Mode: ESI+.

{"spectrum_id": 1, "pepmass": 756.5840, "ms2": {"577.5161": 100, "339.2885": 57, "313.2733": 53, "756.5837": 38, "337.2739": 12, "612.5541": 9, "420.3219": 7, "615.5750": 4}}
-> Ion formula probably C43H83NO7P+. Eluted at 8.0 min.
Peak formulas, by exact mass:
313.2733 C19H37O3+
337.2739 C21H37O3+
339.2885 C21H39O3+
420.3219 C22H47NO4P+
577.5161 C37H69O4+ (loss of C6H14NO3P)
756.5837 C43H83NO7P+ (precursor)

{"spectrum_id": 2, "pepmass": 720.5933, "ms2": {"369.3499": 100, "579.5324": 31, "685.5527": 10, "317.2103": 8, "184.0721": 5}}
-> [M+NH4]+ of C47H74O4, probably CCCCCC(O)C=CC1C(=O)C=CC1CC=CCCCC(=O)OC1CCC2(C)C(=CCC3C2CCC2(C)C(C(C)CCCC(C)C)CCC32)C1. Likely class: Steroids and steroid derivatives. Eluted at 8.4 min.
Peak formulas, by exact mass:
317.2103 C20H29O3+ (*C(=O)CCCC=CCC1C=CC(=O)C1C=CC(O)CCCCC)
369.3499 C27H45+ (*C1CCC2(C)C(=CCC3C2CCC2(C)C(C(C)CCCC(C)C)CCC32)C1)
579.5324 C37H71O4+ (loss of C10H7N)
685.5527 C47H73O3+ (loss of H2O + NH3)
Chance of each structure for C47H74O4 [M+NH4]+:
CCCCCC(O)C=CC1C(=O)C=CC1CC=CCCCC(=O)OC1CCC2(C)C(=CCC3C2CCC2(C)C(C(C)CCCC(C)C)CCC32)C1 (71%)
other (29%)

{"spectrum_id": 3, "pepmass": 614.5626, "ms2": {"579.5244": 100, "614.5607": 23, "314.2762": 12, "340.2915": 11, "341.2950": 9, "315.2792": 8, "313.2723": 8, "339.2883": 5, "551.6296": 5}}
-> Precursor loses H2O + NH3 to 579.5244. Candidate ion formulas, none certain: C39H72N3O2+ 0.23. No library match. Eluted at 8.0 min.

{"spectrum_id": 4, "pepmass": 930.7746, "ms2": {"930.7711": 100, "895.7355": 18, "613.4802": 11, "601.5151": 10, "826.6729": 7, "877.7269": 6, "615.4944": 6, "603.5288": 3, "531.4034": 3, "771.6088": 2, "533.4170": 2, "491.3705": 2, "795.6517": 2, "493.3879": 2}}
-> Likely formula C57H100O8 ([M+NH4]+, ion C57H104NO8+). Eluted at 8.7 min.
Peak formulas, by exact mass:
491.3705 C30H51O5+
493.3879 C30H53O5+
531.4034 C33H55O5+
533.4170 C33H57O5+
601.5151 C39H69O4+
613.4802 C39H65O5+
615.4944 C39H67O5+
771.6088 C48H83O7+ (loss of C9H21NO)
826.6729 C52H90O7+•
877.7269 C57H97O6+ (loss of 2 H2O + NH3)
895.7355 C57H99O7+ (loss of H2O + NH3)
930.7711 C57H104NO8+ (precursor)

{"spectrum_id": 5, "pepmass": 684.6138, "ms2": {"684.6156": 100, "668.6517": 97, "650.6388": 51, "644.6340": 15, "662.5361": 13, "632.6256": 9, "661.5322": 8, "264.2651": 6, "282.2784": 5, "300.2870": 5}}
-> Likely inorganic or metal-containing ion. Eluted at 8.8 min.

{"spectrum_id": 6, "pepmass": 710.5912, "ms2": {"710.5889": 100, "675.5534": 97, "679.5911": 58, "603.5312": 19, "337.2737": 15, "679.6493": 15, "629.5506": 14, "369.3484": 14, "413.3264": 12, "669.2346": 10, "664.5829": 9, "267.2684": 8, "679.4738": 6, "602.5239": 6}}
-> Ion formula probably C42H80NO7+. Eluted at 8.2 min.
Peak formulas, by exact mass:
267.2684 C18H35O+
337.2737 C21H37O3+
413.3264 C24H45O5+
603.5312 C39H71O4+ (loss of C3H9NO3)
629.5506 C41H73O4+ (loss of CH7NO3)
664.5829 C41H78NO5+ (loss of CH2O2)
675.5534 C42H75O6+ (loss of H2O + NH3)
710.5889 C42H80NO7+ (precursor)

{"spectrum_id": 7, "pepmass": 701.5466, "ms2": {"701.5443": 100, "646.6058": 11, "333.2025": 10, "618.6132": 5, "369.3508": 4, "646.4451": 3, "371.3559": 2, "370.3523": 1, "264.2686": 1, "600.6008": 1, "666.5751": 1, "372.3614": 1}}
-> Ion formula probably C45H74NaO4+. This ion alone may not settle the call. Eluted at 8.7 min.

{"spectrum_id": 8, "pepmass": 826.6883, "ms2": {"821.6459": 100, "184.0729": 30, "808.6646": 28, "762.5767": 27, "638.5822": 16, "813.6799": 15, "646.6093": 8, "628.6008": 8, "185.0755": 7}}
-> Ion formula probably C48H94N2O6P+. What was isolated is the M+1 isotope of that ion. Eluted at 7.8 min.

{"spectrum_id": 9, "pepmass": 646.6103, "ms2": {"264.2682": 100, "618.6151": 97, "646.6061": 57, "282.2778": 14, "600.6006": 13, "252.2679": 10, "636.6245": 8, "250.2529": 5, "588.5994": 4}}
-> Ion formula C40H81NNaO3+; adduct and structure open. This ion alone may not settle the call. Eluted at 8.7 min.
Peak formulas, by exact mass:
250.2529 C17H32N+
252.2679 C17H34N+
264.2682 C18H34N+
282.2778 C18H36NO+
618.6151 C39H81NNaO2+ (loss of CO)
646.6061 C40H81NNaO3+ (precursor)

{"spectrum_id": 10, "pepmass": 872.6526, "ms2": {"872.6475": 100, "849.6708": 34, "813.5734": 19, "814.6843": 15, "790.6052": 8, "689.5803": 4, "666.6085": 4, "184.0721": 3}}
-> Ion formula probably C50H92NNaO7P+. This ion alone may not settle the call. Eluted at 8.1 min.

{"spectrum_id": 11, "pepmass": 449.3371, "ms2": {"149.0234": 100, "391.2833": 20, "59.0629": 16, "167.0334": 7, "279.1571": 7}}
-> Ion formula probably C31H45O2+. May be an in-source fragment. Some main peaks are unassigned, so the spectrum may be mixed. Eluted at 8.2 min.

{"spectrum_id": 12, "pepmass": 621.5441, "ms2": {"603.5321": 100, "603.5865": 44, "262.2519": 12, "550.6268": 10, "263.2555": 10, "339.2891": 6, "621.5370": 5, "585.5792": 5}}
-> Ion formula probably C39H73O5+. Eluted at 8.2 min.
Peak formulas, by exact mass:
339.2891 C21H39O3+
603.5321 C39H71O4+ (loss of H2O)

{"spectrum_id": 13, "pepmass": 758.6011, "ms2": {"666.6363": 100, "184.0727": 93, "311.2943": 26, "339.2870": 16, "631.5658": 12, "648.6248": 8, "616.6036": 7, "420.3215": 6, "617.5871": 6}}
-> Ion formula probably C43H85NO7P+. Eluted at 8.3 min.
Peak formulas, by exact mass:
184.0727 C5H15NO4P+
311.2943 C20H39O2+
339.2870 C21H39O3+
420.3215 C22H47NO4P+
616.6036 C41H78NO2+ (loss of C2H7O5P)
617.5871 C41H77O3+ (loss of C2H8NO4P)
631.5658 C41H75O4+ (loss of C2H10NO3P)
648.6248 C42H82NO3+ (loss of CH3O4P)
666.6363 C42H84NO4+ (loss of CHO3P)

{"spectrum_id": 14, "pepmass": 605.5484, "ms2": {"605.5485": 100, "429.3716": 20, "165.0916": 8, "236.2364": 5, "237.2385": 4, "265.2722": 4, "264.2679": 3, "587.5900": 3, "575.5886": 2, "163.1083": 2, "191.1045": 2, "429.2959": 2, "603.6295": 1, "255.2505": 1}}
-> Ion formula C39H73O4+; adduct and structure open. This ion alone may not settle the call. Eluted at 8.6 min.

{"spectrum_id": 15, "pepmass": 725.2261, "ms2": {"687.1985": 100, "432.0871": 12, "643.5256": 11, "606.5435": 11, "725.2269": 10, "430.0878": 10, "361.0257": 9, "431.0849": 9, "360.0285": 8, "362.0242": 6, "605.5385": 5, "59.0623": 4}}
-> Ion formula probably C33H41O18+. Eluted at 8.2 min.

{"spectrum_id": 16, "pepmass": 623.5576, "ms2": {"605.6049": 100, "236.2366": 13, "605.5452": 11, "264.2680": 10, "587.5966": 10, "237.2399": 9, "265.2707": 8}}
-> Ion formula C39H75O5+; adduct and structure open. Some main peaks are unassigned, so the spectrum may be mixed. Eluted at 8.6 min.

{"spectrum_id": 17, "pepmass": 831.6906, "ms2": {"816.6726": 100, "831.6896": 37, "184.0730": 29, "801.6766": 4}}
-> Ion formula probably C47H96N2O7P+. Eluted at 8.1 min.
Peak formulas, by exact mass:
184.0730 C5H15NO4P+
831.6896 C47H96N2O7P+ (precursor)

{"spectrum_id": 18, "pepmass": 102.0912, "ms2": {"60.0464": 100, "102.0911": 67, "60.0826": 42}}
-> Ion formula probably C5H12NO+. Eluted at 8.0 min.

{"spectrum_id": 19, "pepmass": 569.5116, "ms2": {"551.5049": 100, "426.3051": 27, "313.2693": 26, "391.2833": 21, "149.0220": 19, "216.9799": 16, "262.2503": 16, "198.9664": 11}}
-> Ion formula probably C35H69O5+. Eluted at 8.0 min.

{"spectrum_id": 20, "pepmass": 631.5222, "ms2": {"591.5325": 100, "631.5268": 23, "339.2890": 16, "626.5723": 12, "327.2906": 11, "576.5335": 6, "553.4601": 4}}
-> Ion formula probably C38H72NaO5+. Eluted at 8.3 min.
Peak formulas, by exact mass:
327.2906 C20H39O3+
631.5268 C38H72NaO5+ (precursor)

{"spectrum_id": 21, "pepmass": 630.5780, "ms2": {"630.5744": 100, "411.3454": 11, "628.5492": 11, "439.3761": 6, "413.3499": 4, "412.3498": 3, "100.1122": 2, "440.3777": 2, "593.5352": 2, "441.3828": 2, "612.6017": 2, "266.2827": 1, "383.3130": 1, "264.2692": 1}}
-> Ion formula C39H77NNaO3+; adduct and structure open. A better scan would help confirm this. Eluted at 8.3 min.

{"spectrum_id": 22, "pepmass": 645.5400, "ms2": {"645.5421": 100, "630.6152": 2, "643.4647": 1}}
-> Ion formula C39H74NaO5+; adduct and structure open. A better scan would help confirm this. Eluted at 8.6 min.

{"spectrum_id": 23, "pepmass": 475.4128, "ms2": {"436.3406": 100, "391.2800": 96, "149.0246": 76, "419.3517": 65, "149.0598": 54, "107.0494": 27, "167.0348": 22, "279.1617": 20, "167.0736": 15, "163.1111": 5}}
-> Ion formula probably C31H55O3+. A better scan would help confirm this. Eluted at 8.3 min.

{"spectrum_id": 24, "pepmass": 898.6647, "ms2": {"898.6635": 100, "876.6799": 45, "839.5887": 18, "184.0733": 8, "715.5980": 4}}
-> Ion formula probably C52H94NNaO7P+. This ion alone may not settle the call. Eluted at 8.1 min.

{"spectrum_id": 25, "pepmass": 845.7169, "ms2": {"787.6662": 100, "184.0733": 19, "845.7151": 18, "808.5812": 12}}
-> Tentatively the lipid HexCer 42:1;O3 (C48H93NO9, [M+NH4]+). A better scan would help confirm this. Eluted at 7.8 min.
Peak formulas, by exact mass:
184.0733 C9H12O4+•
787.6662 C46H91O9+ (loss of C2H6N2)
845.7151 C48H97N2O9+ (precursor)

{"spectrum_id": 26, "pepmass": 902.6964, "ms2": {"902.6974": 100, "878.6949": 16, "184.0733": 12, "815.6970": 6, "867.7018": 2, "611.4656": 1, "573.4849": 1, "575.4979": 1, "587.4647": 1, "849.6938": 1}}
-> Ion formula probably C54H97NO7P+. Eluted at 8.4 min.

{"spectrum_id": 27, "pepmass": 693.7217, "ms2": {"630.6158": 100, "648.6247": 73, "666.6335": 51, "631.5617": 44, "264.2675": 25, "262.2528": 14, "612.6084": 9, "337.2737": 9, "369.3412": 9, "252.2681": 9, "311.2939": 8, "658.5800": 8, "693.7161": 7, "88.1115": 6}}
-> Likely inorganic or metal-containing ion. A better scan would help confirm this. Eluted at 8.7 min.

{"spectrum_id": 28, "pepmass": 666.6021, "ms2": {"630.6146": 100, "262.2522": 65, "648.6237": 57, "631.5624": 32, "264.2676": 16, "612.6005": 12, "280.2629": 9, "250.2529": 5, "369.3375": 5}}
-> Ion formula C41H80NO5+; adduct and structure open. Eluted at 8.7 min.

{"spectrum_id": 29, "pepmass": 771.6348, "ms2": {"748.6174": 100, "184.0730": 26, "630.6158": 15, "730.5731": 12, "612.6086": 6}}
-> Ion formula probably C44H88N2O6P+. Some main peaks are unassigned, so the spectrum may be mixed. Eluted at 7.8 min.

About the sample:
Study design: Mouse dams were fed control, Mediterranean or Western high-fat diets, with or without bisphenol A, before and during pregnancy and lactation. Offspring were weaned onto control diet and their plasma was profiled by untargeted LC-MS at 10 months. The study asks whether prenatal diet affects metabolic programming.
Run type: pooled QC
Title: Metabolomics Workbench ST000670 - GNPS - Exposure to high fat diets and bisphenol
Accession: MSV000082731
